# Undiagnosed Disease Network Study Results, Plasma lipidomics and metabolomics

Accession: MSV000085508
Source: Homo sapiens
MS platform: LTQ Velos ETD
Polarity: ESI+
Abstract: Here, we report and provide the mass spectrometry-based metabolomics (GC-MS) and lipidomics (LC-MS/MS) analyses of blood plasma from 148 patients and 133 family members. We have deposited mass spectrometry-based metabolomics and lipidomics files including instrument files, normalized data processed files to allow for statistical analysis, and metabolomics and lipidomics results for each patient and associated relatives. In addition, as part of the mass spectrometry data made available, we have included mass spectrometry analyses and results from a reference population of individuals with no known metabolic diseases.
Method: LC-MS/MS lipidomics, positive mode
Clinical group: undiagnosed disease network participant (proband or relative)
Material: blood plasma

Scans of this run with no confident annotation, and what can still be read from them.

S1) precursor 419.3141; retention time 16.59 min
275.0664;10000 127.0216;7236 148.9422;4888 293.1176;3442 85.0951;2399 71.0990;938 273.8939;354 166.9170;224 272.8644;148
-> Composition C26H43O4+; not identified further. A better scan would help confirm this. Some main peaks are unassigned, so the spectrum may be mixed.

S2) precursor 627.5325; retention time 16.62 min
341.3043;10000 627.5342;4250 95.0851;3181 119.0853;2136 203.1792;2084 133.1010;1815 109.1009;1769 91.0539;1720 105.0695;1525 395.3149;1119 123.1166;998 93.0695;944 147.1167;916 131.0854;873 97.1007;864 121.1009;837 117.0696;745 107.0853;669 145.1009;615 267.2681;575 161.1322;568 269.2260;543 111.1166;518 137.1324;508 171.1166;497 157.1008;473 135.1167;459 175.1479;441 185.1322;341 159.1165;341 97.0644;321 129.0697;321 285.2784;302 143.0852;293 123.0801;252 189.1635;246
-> Best ion formula, uncertain: C41H71O4+.
Peak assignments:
  627.5342 = C41H71O4+ (precursor)
  395.3149 = C24H43O4+
  341.3043 = C21H41O3+
  269.2260 = C20H29+
  267.2681 = C18H35O+
  203.1792 = C15H23+
  175.1479 = C13H19+
  171.1166 = C13H15+
  161.1322 = C12H17+
  157.1008 = C12H13+
  147.1167 = C11H15+
  145.1009 = C11H13+
  137.1324 = C10H17+
  135.1167 = C10H15+
  133.1010 = C10H13+
  131.0854 = C10H11+
  123.1166 = C9H15+
  121.1009 = C9H13+
  119.0853 = C9H11+
  117.0696 = C9H9+
  111.1166 = C8H15+
  109.1009 = C8H13+
  107.0853 = C8H11+
  105.0695 = C8H9+
  97.1007 = C7H13+
  95.0851 = C7H11+
  93.0695 = C7H9+
  91.0539 = C7H7+

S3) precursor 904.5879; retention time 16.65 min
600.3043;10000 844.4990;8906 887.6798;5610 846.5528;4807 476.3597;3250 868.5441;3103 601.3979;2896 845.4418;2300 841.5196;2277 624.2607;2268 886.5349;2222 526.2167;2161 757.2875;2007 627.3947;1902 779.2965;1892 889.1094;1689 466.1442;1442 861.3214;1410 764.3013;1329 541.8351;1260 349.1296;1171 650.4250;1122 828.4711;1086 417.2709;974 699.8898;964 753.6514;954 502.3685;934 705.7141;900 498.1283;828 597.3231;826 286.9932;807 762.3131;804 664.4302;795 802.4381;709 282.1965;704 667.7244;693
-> Best ion formula, uncertain: C47H87NO13P+. A better scan would help confirm this.
